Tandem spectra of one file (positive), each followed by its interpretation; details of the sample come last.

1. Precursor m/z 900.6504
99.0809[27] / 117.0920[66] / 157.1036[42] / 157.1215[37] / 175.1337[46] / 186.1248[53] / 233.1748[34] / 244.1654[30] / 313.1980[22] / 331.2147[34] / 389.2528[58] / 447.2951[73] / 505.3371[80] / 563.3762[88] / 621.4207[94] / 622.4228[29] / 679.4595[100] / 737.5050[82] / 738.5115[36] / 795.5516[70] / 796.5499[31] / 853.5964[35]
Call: Low-mass fragments fit 117.0920 C6H13O2+, 99.0809 C6H11O+. RT 655 s.

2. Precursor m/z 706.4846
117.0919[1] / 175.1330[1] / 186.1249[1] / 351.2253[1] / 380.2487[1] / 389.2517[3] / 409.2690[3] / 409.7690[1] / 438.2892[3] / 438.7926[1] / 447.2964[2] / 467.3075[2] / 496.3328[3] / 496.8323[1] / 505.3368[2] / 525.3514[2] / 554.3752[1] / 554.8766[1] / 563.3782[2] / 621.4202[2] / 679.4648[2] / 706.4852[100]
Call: Low-mass fragments fit 117.0919 C6H13O2+. RT 730 s.

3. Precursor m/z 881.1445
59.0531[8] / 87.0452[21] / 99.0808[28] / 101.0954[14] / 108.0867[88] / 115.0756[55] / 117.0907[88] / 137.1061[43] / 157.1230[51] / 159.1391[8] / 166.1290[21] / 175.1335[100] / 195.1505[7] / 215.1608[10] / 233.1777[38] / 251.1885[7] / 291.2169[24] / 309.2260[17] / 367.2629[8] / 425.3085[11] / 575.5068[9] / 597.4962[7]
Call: Low-mass fragments fit 159.1391 C9H19O2+, 157.1230 C9H17O2+, 115.0756 C6H11O2+, 99.0808 C6H11O+. RT 654 s.

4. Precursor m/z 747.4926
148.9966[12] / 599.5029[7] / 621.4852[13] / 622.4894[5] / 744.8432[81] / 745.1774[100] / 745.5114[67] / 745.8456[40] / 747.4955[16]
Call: Ion formula probably C41H73NaO8P+. Much of the strong signal is not assigned to this ion. RT 786 s.

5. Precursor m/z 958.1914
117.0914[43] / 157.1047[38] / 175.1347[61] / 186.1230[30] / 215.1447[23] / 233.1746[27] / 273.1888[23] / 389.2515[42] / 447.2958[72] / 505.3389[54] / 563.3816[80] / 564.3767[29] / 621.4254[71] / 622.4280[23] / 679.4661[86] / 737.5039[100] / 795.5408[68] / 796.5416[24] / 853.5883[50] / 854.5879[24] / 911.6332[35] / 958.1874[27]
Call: Low-mass fragments fit 117.0914 C6H13O2+. RT 677 s.

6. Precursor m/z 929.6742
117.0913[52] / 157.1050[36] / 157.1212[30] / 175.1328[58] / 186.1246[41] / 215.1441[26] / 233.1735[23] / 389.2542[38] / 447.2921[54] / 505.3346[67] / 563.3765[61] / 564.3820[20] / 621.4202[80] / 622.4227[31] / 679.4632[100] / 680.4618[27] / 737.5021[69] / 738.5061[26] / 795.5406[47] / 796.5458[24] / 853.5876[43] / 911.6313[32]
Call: Low-mass fragments fit 117.0913 C6H13O2+. RT 666 s.

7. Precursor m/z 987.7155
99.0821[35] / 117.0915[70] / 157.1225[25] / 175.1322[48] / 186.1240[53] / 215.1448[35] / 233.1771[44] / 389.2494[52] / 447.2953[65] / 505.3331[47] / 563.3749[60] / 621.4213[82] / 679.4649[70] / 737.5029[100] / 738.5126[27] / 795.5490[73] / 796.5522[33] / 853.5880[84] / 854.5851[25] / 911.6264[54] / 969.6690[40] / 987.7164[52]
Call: Low-mass fragments fit 117.0915 C6H13O2+. RT 695 s.

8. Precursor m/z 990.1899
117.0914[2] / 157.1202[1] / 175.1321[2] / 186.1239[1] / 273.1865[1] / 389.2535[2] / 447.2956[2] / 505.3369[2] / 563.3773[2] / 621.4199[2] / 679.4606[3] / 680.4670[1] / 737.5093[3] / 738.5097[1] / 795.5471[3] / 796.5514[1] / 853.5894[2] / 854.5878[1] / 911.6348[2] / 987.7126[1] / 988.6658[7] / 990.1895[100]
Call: Low-mass fragments fit 117.0914 C6H13O2+. RT 695 s.

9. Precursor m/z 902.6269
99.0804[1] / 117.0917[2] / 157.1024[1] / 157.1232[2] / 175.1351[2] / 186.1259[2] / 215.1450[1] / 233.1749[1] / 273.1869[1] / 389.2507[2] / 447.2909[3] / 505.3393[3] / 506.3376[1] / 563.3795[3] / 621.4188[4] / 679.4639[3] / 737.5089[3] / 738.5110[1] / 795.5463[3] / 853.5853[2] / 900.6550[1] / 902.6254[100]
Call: Low-mass fragments fit 157.1232 C9H17O2+, 117.0917 C6H13O2+. RT 651 s.

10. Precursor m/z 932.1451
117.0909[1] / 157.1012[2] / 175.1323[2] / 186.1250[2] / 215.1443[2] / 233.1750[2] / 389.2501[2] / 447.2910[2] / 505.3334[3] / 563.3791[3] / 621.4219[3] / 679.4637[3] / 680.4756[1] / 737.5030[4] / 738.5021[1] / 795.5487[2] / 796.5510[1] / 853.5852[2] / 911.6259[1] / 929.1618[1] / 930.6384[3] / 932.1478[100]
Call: Low-mass fragments fit 157.1012 C12H13+. RT 662 s.

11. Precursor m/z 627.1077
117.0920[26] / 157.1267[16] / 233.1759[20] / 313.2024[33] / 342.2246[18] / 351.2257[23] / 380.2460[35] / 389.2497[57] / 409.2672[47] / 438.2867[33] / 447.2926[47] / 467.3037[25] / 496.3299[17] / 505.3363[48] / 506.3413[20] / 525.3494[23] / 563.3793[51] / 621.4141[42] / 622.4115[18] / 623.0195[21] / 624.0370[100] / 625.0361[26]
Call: Low-mass fragments fit 117.0920 C6H13O2+. RT 666 s.

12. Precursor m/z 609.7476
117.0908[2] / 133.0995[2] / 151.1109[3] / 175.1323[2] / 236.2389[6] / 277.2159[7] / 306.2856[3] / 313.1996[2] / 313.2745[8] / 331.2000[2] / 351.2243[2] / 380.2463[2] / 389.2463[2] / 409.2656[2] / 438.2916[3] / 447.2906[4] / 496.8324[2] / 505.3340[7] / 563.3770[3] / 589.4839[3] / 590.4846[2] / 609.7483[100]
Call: Unknown. RT 653 s.

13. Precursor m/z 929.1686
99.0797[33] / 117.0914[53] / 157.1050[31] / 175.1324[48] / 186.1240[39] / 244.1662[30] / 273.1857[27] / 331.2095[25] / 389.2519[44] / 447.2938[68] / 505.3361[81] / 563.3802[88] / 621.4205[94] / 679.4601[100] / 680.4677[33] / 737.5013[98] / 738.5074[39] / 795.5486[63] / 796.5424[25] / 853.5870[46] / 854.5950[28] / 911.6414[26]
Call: Low-mass fragments fit 117.0914 C6H13O2+. RT 670 s.

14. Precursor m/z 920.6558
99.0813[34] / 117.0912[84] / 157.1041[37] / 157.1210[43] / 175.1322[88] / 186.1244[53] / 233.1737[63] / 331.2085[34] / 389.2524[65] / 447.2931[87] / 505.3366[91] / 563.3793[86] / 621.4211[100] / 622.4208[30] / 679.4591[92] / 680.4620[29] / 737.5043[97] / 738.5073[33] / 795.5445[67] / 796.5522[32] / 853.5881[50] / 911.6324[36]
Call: Low-mass fragments fit 117.0912 C6H13O2+, 99.0813 C6H11O+. RT 665 s.

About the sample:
Source given for the study: food metagenome
MS platform: maXis
Run details: extract: ethanol; method: C18 RP-UHPLC, positive mode LC-MS/MS, Bruker maXis Impact
Dataset: GFOP - Food - Plate22 grain complex
